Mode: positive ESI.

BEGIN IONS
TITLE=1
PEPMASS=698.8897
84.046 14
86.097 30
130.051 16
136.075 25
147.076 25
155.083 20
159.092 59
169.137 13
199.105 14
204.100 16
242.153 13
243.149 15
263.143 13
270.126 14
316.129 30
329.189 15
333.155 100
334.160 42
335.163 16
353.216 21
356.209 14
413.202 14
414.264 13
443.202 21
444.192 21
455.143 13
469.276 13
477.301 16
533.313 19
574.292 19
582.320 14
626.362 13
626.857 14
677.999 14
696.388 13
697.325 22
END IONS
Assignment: Low-mass fragments fit 147.076 C5H11N2O3+, 86.097 C5H12N+. Possible markers: 86.097 (leucine or isoleucine immonium). No confident formula. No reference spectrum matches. Observed at 160 s.

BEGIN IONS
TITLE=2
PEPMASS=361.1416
95.062 12
110.072 11
113.047 13
120.079 15
129.068 18
140.109 12
143.078 11
146.060 11 C9H8NO+
157.090 15
166.050 14 C8H8NO3+
170.054 11
185.104 11
198.028 13 C7H6N2O5+•
199.122 21 C13H15N2+
201.046 11
202.106 13
218.140 13 C13H18N2O+•
228.089 21 C13H12N2O2+•
233.075 12 C8H13N2O6+
234.845 13
238.926 11
255.110 49 C12H17NO5+•
257.141 15 C16H19NO2+•
260.119 13
263.135 18
269.986 15
273.119 38
274.130 33
283.105 72 C13H17NO6+•
284.134 11
286.097 11
299.141 14
301.119 100 C16H17N2O4+
302.120 15
342.175 14
343.130 14 C18H19N2O5+
END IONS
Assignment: Ion formula probably C18H21N2O6+. A better scan would help confirm this. Observed at 178 s.

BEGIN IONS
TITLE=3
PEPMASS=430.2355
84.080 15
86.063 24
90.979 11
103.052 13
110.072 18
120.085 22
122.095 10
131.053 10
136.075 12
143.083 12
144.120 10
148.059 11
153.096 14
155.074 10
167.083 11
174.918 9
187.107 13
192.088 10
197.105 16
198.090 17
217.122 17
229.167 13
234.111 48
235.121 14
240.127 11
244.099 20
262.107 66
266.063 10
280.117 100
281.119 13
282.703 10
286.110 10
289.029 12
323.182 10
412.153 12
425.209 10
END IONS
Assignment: Low-mass fragments fit 84.080 C5H10N+. Possible markers: 84.080 (lysine or pipecolate immonium). No confident formula. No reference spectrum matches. Observed at 104 s.

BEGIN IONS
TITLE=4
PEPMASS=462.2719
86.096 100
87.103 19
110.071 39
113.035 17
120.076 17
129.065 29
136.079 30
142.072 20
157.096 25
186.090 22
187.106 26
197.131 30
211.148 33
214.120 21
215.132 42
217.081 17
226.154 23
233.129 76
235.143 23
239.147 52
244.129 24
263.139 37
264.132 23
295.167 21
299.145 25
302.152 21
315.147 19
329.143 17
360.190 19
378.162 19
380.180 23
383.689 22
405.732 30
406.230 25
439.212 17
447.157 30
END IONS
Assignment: Low-mass fragments fit 110.071 C5H8N3+, 86.096 C5H12N+. Possible markers: 110.071 (histidine immonium), 86.096 (leucine or isoleucine immonium). No confident formula. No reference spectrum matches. Observed at 159 s.

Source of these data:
Sample origin: Cutibacterium acnes
Mass spectrometer: maXis
Preparation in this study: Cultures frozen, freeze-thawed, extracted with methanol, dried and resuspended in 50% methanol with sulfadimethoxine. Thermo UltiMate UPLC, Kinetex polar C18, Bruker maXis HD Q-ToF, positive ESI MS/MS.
Sample: medium: fecal culture medium with bile salts; extract: methanol; strain: Propionibacterium acnes HL060PA1; method: polar C18 reverse phase, positive ESI, maXis Q-ToF; material: bacterial culture; time: 72 h anaerobic incubation
Data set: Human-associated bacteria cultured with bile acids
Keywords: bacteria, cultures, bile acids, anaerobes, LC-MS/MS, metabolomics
